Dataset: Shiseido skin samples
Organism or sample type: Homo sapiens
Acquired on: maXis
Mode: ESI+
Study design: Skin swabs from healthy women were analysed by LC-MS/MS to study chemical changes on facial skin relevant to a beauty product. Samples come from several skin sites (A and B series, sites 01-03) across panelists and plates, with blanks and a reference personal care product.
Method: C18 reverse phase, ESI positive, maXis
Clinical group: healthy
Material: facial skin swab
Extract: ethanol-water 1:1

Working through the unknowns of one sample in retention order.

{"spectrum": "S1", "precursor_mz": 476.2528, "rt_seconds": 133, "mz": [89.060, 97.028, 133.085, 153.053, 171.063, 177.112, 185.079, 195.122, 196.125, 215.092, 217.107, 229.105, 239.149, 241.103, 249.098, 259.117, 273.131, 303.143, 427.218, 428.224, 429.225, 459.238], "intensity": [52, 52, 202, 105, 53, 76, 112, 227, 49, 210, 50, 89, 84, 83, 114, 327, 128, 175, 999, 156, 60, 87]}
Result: Small ions: 89.060 C4H9O2+. Tentative formulas, best first: C22H38NO10+, score 0.13.

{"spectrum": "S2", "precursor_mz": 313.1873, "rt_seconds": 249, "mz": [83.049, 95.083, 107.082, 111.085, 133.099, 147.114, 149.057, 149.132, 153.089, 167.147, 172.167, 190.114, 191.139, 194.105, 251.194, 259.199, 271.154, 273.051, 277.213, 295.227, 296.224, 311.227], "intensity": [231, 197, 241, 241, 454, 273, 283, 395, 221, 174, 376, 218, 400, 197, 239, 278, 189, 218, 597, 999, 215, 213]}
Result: Neutral losses: C2H8NO4P to 172.167.

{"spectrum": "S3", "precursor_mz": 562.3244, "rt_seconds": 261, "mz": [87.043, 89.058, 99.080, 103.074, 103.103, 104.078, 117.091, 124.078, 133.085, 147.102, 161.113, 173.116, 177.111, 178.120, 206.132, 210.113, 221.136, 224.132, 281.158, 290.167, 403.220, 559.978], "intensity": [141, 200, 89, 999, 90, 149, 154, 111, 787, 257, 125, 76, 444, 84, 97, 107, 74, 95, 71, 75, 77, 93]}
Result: Small ions: 124.078 C7H10NO+, 89.058 C4H9O2+, 87.043 C4H7O2+. Commonly read as 89.058 (polyethylene glycol unit), though other structures fit. Tentative formulas, best first: C27H48NO11+, score 0.19.
